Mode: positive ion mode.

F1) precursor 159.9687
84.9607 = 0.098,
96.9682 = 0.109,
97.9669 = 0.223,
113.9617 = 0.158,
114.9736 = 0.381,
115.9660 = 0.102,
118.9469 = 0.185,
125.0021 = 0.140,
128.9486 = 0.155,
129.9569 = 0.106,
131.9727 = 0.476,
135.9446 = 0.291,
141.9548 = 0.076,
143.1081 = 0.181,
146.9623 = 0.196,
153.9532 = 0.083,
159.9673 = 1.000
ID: Reads as inorganic or metal-containing ion. (p = 0.65). tR 135 s.

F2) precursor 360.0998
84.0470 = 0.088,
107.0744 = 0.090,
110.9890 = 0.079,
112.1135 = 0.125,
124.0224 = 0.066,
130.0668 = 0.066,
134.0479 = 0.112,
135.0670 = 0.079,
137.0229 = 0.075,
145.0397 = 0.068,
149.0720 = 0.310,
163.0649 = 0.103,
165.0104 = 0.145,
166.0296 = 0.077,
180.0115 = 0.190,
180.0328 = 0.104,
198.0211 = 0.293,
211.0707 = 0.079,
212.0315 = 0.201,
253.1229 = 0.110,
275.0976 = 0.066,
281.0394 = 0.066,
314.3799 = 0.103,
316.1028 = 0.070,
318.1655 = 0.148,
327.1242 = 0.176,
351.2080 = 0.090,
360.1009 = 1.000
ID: Tentative composition C17H18N3O4S+. This scan alone may not settle the call. tR 138 s.

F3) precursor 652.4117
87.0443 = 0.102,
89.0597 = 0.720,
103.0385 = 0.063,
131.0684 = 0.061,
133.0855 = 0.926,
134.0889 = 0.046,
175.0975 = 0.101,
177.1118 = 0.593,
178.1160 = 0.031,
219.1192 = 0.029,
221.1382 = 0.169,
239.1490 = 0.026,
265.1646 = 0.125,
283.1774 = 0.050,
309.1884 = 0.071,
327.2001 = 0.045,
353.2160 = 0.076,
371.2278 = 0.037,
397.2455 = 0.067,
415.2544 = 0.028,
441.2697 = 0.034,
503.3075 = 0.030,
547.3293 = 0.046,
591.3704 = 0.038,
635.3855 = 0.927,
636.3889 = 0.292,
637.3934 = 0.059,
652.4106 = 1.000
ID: [M+NH4]+ of C28H58O15, probably HO-PEG14-OH, OCCOCCOCCOCCOCCOCCOCCOCCOCCOCCOCCOCCOCCOCCO. (p = 0.85). tR 151 s.
Peak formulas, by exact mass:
- 87.0443: C4H7O2+
- 89.0597: C4H9O2+
- 103.0385: C4H7O3+
- 133.0855: C6H13O3+
- 177.1118: C8H17O4+
- 221.1382: C10H21O5+
- 265.1646: C12H25O6+
- 327.2001: C14H31O8+
- 353.2160: C16H33O8+
- 371.2278: C16H35O9+
- 547.3293: C24H51O13+ (loss of C4H11NO2)
- 652.4106: C28H62NO15+ precursor
Chance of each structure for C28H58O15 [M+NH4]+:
- HO-PEG14-OH, OCCOCCOCCOCCOCCOCCOCCOCCOCCOCCOCCOCCOCCOCCO, p=0.85
- something else, p=0.15

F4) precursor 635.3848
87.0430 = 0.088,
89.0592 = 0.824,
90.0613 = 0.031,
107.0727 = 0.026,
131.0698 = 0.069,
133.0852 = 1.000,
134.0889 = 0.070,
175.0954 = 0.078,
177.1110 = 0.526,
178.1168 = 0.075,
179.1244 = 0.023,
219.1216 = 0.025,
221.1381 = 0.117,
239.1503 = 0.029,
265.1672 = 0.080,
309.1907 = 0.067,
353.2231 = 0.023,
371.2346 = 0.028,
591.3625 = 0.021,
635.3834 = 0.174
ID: [M+H]+ of C28H58O15, probably HO-PEG14-OH, OCCOCCOCCOCCOCCOCCOCCOCCOCCOCCOCCOCCOCCOCCO. (p = 0.80). tR 152 s.
Peak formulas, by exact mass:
- 87.0430: C4H7O2+
- 89.0592: C4H9O2+
- 131.0698: C6H11O3+
- 133.0852: C6H13O3+
- 175.0954: C8H15O4+
- 177.1110: C8H17O4+
- 221.1381: C10H21O5+
- 309.1907: C14H29O7+
- 635.3834: C28H59O15+ precursor
Chance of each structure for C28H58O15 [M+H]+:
- HO-PEG14-OH, OCCOCCOCCOCCOCCOCCOCCOCCOCCOCCOCCOCCOCCOCCO, p=0.80
- something else, p=0.20

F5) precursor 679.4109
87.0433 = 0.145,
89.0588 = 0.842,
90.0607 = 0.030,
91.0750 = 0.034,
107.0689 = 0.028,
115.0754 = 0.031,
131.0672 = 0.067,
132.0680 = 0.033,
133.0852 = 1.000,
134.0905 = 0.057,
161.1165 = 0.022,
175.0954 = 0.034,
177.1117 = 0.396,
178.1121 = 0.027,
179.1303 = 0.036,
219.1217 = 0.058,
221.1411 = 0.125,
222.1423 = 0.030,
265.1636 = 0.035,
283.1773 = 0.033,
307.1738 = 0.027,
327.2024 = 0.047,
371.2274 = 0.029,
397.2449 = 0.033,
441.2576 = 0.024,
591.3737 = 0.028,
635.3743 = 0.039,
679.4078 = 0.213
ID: Tentatively HO-PEG15-OH, OCCOCCOCCOCCOCCOCCOCCOCCOCCOCCOCCOCCOCCOCCOCCO (C30H62O16, [M+H]+). Likely class: Organooxygen compounds. (p = 0.68). tR 154 s.
Peak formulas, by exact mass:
- 87.0433: C4H7O2+
- 89.0588: C4H9O2+
- 133.0852: C6H13O3+
- 177.1117: C8H17O4+
- 219.1217: C10H19O5+
- 679.4078: C30H63O16+ precursor
Chance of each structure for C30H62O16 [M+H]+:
- HO-PEG15-OH, OCCOCCOCCOCCOCCOCCOCCOCCOCCOCCOCCOCCOCCOCCOCCO, p=0.68
- something else, p=0.32

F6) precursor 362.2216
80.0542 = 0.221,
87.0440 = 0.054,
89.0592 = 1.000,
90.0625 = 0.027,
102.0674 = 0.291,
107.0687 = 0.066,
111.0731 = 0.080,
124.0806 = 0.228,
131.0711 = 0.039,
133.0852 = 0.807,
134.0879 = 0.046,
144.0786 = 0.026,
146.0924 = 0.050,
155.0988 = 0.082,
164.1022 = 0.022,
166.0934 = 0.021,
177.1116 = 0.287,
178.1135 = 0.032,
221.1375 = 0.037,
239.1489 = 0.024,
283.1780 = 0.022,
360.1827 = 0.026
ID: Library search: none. No confident formula. By mass alone: 133.0852 C6H13O3+, 89.0592 C4H9O2+, 87.0440 C4H7O2+. tR 155 s.

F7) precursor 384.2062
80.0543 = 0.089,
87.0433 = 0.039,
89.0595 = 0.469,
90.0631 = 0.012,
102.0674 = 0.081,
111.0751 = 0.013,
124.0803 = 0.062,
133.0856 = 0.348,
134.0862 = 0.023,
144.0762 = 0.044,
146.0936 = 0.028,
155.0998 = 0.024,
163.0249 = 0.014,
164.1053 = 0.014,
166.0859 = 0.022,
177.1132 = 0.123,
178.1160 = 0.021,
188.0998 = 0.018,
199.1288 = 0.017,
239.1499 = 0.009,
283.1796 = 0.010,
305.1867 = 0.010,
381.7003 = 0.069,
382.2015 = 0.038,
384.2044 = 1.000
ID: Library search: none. No confident formula. By mass alone: 144.0762 C5H10N3O2+, 133.0856 C6H13O3+, 89.0595 C4H9O2+, 87.0433 C4H7O2+. tR 156 s.

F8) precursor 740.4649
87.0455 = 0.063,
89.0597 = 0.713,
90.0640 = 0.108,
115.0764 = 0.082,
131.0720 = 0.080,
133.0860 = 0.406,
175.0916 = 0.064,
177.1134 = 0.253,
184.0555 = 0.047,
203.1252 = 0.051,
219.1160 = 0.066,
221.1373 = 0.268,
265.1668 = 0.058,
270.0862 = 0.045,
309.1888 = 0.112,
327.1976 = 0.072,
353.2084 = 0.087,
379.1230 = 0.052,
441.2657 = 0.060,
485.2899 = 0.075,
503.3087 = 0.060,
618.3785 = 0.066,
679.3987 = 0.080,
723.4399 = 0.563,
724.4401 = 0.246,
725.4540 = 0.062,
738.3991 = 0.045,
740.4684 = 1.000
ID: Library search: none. No confident formula. By mass alone: 133.0860 C6H13O3+, 89.0597 C4H9O2+. tR 156 s.

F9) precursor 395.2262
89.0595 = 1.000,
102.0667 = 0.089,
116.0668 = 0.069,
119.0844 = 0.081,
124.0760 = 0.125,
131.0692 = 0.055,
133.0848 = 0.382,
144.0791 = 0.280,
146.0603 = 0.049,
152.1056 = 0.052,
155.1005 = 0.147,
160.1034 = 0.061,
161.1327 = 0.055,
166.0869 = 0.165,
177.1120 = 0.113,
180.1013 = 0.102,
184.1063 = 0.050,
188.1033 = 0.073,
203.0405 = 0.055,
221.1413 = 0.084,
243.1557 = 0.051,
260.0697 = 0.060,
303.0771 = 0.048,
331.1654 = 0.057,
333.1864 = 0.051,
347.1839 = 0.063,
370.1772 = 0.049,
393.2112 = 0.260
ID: Tentative composition C18H35O9+. This scan alone may not settle the call. (p = 0.63). tR 158 s.
Peak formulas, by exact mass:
- 89.0595: C4H9O2+
- 119.0844: C9H11+
- 131.0692: C6H11O3+
- 133.0848: C6H13O3+
- 161.1327: C12H17+
- 177.1120: C8H17O4+

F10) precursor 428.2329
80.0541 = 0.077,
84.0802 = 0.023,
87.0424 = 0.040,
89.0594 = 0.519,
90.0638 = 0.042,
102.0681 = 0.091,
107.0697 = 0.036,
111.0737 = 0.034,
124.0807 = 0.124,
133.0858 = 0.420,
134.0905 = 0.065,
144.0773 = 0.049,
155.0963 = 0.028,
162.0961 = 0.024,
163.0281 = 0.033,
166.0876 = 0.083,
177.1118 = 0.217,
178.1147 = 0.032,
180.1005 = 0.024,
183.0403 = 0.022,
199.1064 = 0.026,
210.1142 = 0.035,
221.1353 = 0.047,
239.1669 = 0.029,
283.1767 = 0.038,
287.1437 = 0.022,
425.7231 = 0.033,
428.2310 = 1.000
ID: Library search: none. No confident formula. By mass alone: 133.0858 C6H13O3+, 107.0697 C4H11O3+, 89.0594 C4H9O2+. tR 159 s.

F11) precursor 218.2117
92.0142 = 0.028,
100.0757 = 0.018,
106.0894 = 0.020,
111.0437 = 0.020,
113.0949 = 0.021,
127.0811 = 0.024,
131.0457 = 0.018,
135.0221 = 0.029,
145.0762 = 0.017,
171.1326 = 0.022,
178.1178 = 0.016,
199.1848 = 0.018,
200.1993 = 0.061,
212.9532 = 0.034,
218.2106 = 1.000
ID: Tentative composition C12H28NO2+. This scan alone may not settle the call. tR 163 s.

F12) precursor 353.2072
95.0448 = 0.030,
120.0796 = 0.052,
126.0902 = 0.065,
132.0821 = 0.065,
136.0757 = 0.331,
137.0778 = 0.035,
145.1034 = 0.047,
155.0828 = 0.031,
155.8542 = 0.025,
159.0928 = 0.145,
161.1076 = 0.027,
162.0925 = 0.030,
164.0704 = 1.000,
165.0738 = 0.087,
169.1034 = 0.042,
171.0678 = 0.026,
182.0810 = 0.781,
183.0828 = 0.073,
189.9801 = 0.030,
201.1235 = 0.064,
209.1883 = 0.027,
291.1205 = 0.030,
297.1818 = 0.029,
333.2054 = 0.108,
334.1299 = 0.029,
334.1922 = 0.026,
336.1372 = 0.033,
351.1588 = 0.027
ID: Tentative composition C18H29N2O5+. (p = 0.71). tR 165 s.
Peak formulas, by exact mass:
- 120.0796: C8H10N+
- 126.0902: C7H12NO+
- 136.0757: C8H10NO+
- 164.0704: C9H10NO2+ (loss of C9H19NO3)
- 182.0810: C9H12NO3+ (loss of C9H17NO2)
- 201.1235: C9H17N2O3+ (loss of C9H12O2)

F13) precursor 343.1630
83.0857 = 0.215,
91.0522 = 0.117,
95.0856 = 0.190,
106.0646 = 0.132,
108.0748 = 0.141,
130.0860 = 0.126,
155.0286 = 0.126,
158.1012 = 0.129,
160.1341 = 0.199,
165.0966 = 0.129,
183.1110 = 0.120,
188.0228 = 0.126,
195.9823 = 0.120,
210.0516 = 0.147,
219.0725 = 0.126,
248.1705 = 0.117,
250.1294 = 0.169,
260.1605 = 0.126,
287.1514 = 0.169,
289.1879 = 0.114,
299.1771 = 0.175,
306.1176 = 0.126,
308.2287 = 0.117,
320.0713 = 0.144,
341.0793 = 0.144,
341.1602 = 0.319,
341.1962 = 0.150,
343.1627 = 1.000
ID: Composition C17H24N2NaO4+; not identified further. Another ion of the same compound would help confirm this. tR 170 s.

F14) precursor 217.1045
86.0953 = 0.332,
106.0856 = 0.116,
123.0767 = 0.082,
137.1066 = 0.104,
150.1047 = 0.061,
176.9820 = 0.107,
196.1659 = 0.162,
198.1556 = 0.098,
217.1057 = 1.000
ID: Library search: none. No confident formula. By mass alone: 137.1066 C8H13N2+, 106.0856 C4H12NO2+. tR 171 s.

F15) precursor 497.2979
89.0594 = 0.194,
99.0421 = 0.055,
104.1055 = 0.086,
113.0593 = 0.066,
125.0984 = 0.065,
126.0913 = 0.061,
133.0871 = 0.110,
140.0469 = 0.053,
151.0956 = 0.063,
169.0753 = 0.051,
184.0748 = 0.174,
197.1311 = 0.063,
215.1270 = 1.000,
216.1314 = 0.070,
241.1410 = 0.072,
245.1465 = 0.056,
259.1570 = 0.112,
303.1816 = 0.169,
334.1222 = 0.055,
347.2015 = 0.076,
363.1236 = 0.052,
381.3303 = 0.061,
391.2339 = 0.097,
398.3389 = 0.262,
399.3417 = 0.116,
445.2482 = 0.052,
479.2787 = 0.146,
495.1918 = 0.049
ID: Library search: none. No confident formula. By mass alone: 126.0913 C7H12NO+, 113.0593 C6H9O2+, 89.0594 C4H9O2+. tR 173 s.

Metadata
Sample origin: Homo sapiens
Mass spectrometer: maXis
Run details: method: maXis QTOF LC-MS; treatment: diet with fewer than 10 types of plants
Title: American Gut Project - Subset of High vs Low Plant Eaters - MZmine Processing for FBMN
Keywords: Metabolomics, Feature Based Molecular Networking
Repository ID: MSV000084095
